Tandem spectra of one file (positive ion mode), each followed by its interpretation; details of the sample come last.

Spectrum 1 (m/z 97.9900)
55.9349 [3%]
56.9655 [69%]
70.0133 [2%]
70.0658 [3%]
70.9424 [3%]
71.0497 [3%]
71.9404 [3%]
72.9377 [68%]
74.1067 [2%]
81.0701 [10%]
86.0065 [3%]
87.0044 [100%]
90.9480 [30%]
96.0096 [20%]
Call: Likely inorganic or metal-containing ion. A better scan would help confirm this. Estimated probability 0.78. RT 14.5 min.

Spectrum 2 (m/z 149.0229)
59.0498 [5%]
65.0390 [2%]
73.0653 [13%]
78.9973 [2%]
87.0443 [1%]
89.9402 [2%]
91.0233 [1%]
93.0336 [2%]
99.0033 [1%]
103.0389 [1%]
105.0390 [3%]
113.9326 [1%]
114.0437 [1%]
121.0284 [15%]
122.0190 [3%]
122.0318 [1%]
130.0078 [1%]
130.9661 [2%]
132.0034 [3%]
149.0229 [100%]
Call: Composition C8H5O3+; not identified further. A better scan would help confirm this. RT 14.4 min.

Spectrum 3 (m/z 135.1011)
59.0498 [6%] [C3H7O+ (C3H8O2 lost)]
73.0653 [100%] [C4H9O+ (*CCOCC)]
74.0686 [2%]
89.0600 [24%] [C4H9O2+ (C2H6O lost)]
107.0494 [3%]
Call: [M+H]+ of C6H14O3, probably 2-(2-Ethoxyethoxy)ethanol, CCOCCOCCO. Class: Organooxygen compounds. Estimated probability 0.80. RT 14.5 min.
Structure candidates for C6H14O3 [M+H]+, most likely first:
- 2-(2-Ethoxyethoxy)ethanol, CCOCCOCCO 80%
- not listed 20%

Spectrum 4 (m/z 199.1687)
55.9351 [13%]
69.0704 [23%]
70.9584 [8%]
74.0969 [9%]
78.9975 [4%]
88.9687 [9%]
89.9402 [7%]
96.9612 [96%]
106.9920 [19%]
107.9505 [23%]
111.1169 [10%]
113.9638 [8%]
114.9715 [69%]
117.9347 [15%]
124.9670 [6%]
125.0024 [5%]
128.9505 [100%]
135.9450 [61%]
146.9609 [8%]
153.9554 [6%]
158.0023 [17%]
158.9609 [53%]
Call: Ion formula probably C12H23O2+. Some main peaks are unassigned, so the spectrum may be mixed. RT 14.5 min.

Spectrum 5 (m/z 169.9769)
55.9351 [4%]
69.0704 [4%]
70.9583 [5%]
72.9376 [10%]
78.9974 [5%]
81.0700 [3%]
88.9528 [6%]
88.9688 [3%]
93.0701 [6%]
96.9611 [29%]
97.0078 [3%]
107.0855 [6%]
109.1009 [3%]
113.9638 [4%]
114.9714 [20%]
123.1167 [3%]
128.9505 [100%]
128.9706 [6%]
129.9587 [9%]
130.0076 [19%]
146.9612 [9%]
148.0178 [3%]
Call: Reads as iron adduct ion (FeC4H6N2O2+). Estimated probability 0.97. RT 14.4 min.

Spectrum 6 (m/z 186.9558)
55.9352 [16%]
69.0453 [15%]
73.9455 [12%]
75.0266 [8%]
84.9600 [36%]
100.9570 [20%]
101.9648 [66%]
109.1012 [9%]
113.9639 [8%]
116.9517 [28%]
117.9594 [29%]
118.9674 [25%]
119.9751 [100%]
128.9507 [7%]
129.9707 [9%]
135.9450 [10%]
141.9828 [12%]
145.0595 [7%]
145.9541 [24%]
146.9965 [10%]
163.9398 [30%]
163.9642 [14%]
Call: Likely inorganic or metal-containing ion. Estimated probability 0.80. RT 14.4 min.

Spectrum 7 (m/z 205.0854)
55.9350 [10%]
57.0704 [14%] [C4H9+]
73.9454 [9%]
87.0443 [22%] [C4H7O2+]
96.9612 [12%]
101.9646 [4%]
105.9350 [4%]
113.9635 [5%]
114.9714 [3%]
118.9428 [3%]
119.9750 [5%]
120.9793 [12%]
125.9640 [4%]
128.9507 [13%]
135.9451 [12%]
137.9634 [5%]
145.9295 [10%]
145.9546 [4%]
149.0229 [100%] [C8H5O3+ (C4H8 lost)]
155.9749 [3%]
163.9398 [49%]
181.9510 [5%]
Call: Tentatively Monobutyl phthalate, CCCCOC(=O)c1ccccc1C(=O)O or a related isomer (C12H14O4, [M+H-H2O]+). Estimated probability 0.66. RT 14.4 min.
Structure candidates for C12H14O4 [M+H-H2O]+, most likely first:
- Monobutyl phthalate, CCCCOC(=O)c1ccccc1C(=O)O 30%
- not listed 70%

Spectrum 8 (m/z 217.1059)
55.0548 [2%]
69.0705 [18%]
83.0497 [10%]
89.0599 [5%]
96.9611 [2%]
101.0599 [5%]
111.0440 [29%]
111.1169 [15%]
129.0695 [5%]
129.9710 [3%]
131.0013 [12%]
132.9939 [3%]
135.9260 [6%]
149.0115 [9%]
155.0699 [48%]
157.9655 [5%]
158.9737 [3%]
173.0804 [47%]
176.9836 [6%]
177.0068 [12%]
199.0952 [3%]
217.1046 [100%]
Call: Candidate ion formulas, none certain: C10H17O5+ (score 0.85, explains 65%). Top candidate: [M+H]+ of C10H16O5. If C10H17O5+: assigned ions: 199.0952 C10H15O4+, 173.0804 C8H13O4+, 155.0699 C8H11O3+, 111.1169 C8H15+, 111.0440 C6H7O2+, 101.0599 C5H9O2+, 89.0599 C4H9O2+, 83.0497 C5H7O+, 69.0705 C5H9+, 55.0548 C4H7+. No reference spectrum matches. RT 14.4 min.

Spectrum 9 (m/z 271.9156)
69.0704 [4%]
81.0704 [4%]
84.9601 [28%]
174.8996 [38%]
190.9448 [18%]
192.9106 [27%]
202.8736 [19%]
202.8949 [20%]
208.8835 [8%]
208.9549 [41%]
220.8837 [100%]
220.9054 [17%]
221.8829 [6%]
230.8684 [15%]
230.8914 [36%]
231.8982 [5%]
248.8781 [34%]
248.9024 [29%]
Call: Likely inorganic or metal-containing ion. Estimated probability 0.80. RT 14.4 min.

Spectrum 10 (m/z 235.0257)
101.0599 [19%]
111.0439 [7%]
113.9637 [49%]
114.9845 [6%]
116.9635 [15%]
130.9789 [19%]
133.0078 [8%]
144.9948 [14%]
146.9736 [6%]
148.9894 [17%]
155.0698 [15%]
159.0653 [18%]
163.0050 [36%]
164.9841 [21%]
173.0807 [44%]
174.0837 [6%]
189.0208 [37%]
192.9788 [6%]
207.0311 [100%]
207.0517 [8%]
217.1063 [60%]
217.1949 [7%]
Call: Reads as iron adduct ion (FeC7H15O5+). Estimated probability 0.90. RT 14.4 min.

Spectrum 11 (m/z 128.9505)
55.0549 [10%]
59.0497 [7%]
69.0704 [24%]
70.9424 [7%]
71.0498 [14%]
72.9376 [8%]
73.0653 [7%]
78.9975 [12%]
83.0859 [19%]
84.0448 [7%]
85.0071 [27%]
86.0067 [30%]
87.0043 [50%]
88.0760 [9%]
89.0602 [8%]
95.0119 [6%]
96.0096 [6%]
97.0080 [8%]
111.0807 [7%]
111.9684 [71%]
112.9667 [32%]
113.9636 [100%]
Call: Ion formula probably C2H3Cl2O2+. This spectrum alone may not be enough to confirm it. Some main peaks are unassigned, so the spectrum may be mixed. RT 14.4 min.

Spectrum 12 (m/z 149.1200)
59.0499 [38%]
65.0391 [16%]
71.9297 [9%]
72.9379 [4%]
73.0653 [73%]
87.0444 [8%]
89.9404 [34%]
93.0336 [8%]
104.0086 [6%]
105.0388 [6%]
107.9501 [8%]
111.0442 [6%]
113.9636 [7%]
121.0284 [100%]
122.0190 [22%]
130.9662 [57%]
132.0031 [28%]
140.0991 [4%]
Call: Formula: undetermined. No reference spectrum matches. RT 14.5 min.

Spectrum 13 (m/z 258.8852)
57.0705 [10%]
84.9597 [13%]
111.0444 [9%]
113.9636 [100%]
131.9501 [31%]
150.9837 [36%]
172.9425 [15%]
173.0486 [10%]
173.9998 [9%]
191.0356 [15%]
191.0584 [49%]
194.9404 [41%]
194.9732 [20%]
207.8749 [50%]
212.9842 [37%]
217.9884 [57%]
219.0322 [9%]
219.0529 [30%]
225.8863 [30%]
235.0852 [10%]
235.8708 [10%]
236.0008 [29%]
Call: Likely inorganic or metal-containing ion. Estimated probability 0.80. RT 14.4 min.

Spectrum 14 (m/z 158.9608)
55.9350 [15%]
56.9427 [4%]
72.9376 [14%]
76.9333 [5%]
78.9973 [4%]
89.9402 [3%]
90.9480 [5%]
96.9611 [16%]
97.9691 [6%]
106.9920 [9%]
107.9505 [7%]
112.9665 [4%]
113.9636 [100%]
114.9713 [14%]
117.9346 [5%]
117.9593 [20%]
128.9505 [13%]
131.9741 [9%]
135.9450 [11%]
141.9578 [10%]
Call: Likely inorganic or metal-containing ion. Estimated probability 0.80. RT 14.5 min.

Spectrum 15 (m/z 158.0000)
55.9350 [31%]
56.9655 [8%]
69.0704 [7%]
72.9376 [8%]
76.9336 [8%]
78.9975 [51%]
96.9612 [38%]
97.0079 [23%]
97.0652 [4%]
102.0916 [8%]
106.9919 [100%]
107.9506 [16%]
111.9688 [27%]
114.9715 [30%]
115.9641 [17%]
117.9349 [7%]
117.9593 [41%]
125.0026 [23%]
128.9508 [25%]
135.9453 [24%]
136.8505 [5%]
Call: Likely inorganic or metal-containing ion. Estimated probability 0.80. RT 14.5 min.

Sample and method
Organisms in the study include: Bacteria, Fungi
MS platform: Q Exactive Plus
Material: building material coupon swab
Setting: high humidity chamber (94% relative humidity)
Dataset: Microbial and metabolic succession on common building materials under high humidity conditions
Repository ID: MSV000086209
